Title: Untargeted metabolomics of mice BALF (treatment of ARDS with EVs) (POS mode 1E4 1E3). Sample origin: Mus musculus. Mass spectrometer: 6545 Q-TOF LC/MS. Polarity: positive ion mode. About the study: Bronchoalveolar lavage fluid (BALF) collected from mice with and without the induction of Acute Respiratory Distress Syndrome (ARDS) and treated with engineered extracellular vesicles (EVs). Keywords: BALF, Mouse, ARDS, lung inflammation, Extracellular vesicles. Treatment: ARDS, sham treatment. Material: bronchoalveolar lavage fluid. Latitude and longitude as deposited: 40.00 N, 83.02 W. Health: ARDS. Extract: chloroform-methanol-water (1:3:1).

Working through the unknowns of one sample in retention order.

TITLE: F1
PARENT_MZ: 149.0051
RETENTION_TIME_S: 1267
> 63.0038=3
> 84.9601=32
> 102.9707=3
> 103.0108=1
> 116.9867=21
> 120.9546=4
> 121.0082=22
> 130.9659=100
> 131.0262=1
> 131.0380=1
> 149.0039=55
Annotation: Reads as inorganic or metal-containing ion. Confidence 0.80.

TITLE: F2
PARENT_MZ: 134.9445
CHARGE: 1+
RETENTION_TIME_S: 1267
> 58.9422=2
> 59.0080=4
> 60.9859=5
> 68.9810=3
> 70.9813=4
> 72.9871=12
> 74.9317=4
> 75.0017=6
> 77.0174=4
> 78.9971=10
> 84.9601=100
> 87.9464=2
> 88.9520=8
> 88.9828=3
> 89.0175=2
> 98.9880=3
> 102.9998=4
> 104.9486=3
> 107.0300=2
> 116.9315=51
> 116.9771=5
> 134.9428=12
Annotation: Reads as inorganic or metal-containing ion. Confidence 0.80.

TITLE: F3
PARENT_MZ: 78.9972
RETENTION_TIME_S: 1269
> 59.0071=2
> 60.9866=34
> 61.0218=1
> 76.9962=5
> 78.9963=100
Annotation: Reads as inorganic or metal-containing ion. This scan alone may not settle the call. Confidence 0.76.

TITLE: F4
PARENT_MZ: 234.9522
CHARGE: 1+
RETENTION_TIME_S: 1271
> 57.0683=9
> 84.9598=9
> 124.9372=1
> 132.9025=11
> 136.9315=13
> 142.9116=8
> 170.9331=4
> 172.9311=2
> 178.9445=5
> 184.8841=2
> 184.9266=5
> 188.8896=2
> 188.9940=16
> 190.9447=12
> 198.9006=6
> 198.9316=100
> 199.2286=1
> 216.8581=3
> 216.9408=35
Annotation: Reads as inorganic or metal-containing ion. Confidence 0.80.

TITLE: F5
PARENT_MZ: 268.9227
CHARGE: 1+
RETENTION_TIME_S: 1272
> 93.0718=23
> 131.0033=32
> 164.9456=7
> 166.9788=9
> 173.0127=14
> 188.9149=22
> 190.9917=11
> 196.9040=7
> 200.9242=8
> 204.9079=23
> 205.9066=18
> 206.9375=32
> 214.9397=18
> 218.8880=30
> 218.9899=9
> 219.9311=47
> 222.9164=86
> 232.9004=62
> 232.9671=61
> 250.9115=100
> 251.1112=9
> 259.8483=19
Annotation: Reads as inorganic or metal-containing ion. Confidence 0.65.

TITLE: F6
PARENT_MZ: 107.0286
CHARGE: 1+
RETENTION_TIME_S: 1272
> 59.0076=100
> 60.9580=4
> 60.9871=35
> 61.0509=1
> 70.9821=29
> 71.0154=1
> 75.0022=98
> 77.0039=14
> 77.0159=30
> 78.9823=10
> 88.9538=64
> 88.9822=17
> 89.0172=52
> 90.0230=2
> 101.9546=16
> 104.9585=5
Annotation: Neutral losses: H2O to 89.0172, CH4O to 75.0022, C2H6O to 60.9871.

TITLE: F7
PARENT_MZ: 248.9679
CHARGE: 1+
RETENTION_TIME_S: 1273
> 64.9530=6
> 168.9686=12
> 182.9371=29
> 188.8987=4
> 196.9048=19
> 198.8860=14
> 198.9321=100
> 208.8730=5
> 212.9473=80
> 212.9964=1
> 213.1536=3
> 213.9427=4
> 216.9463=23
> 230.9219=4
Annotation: Reads as inorganic or metal-containing ion. Confidence 0.80.

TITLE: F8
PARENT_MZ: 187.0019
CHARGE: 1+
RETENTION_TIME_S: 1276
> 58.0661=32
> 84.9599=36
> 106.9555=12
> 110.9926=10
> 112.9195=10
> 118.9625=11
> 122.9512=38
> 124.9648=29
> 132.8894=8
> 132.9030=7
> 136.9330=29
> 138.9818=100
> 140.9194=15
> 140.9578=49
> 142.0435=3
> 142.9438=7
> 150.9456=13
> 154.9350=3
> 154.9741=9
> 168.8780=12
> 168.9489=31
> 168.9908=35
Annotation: Reads as inorganic or metal-containing ion. Confidence 0.65.

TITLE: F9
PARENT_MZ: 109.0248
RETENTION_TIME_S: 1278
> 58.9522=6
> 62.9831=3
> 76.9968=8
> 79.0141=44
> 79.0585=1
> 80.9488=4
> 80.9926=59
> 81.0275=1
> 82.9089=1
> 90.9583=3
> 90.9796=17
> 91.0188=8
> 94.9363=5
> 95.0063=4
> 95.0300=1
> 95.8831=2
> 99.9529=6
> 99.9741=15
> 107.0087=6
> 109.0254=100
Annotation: Neutral losses: C2H4 to 80.9926, CH2O to 79.0141.

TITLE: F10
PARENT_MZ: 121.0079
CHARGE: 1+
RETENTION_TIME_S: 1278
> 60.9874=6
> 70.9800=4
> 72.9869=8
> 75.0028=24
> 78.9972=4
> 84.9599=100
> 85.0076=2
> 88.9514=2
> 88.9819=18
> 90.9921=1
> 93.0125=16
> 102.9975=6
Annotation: Reads as inorganic or metal-containing ion. Confidence 0.80.

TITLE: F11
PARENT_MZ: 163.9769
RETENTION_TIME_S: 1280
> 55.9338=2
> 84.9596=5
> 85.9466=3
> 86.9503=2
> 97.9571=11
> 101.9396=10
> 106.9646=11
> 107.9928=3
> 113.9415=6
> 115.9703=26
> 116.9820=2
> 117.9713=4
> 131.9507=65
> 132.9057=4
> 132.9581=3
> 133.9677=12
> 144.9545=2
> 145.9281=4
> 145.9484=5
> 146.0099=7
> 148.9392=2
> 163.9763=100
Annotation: Reads as inorganic or metal-containing ion. Confidence 0.80.

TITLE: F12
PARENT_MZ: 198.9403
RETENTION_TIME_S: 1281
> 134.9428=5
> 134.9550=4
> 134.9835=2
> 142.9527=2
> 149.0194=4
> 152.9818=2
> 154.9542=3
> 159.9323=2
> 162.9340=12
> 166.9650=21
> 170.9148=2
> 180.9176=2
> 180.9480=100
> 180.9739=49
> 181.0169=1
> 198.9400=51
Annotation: Reads as inorganic or metal-containing ion. Confidence 0.80.

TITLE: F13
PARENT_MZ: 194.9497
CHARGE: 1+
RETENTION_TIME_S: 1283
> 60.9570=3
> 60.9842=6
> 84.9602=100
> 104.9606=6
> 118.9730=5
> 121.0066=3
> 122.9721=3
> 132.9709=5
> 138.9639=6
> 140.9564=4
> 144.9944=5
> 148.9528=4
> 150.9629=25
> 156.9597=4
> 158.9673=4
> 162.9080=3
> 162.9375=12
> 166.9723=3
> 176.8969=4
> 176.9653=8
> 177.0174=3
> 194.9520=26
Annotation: Reads as inorganic or metal-containing ion. Confidence 0.65.

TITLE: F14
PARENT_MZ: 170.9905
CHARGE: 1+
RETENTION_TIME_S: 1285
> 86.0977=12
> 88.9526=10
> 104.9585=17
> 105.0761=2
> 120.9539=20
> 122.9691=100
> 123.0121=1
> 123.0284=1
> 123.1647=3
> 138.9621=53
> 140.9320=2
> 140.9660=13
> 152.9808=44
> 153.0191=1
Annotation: Reads as inorganic or metal-containing ion. Confidence 0.80.

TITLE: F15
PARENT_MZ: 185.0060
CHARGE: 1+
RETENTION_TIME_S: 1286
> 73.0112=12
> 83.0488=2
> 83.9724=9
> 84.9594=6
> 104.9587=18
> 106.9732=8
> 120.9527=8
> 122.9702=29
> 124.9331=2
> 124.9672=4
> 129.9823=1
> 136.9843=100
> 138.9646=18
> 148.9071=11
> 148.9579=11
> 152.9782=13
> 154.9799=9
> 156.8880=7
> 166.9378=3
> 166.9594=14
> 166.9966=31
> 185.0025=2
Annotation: Reads as inorganic or metal-containing ion. Confidence 0.80.

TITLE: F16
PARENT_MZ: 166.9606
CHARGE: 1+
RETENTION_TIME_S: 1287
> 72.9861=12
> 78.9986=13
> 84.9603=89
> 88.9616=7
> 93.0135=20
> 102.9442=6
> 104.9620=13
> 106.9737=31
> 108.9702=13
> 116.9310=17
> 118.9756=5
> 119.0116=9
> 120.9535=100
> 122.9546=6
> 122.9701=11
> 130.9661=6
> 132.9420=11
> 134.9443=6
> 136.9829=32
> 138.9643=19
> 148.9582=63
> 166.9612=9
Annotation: Reads as inorganic or metal-containing ion. Confidence 0.80.

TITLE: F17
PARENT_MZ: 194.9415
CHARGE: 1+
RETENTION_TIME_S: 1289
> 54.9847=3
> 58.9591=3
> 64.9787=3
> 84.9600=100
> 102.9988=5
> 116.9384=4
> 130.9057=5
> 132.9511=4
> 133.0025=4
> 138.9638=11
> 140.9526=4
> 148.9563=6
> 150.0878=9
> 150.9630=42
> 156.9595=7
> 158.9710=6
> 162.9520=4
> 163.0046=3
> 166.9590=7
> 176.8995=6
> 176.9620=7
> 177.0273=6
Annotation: Reads as inorganic or metal-containing ion. Confidence 0.80.

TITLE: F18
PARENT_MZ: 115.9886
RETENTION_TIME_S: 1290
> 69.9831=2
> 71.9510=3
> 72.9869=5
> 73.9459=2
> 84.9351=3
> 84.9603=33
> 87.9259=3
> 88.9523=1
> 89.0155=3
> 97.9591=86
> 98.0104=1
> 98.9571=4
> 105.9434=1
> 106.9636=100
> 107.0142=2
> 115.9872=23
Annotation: Reads as inorganic or metal-containing ion. Confidence 0.80.

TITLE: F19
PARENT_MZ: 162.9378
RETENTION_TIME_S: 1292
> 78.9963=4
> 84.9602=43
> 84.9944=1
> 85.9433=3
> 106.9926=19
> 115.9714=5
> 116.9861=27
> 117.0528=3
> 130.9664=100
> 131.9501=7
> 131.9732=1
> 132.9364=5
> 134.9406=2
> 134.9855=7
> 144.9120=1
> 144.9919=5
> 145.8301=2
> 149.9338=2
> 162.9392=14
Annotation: Reads as inorganic or metal-containing ion. Confidence 0.80.

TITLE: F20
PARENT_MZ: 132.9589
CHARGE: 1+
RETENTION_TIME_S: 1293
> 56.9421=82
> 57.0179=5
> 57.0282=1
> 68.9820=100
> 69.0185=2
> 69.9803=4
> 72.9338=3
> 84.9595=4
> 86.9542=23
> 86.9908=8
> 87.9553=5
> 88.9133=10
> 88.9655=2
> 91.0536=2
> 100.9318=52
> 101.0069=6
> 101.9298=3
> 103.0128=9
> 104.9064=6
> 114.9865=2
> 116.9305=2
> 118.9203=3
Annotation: Reads as inorganic or metal-containing ion. Confidence 0.80.

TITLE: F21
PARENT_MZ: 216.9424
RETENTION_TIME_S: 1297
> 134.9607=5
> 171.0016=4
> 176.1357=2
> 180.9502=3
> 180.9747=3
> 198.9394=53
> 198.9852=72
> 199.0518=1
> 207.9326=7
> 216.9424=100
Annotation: Reads as inorganic or metal-containing ion. Confidence 0.80.

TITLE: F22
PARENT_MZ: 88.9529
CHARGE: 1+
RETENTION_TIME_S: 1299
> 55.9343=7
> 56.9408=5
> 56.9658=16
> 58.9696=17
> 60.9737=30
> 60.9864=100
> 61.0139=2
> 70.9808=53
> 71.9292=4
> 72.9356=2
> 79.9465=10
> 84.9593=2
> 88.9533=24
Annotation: Reads as inorganic or metal-containing ion. Confidence 0.80.
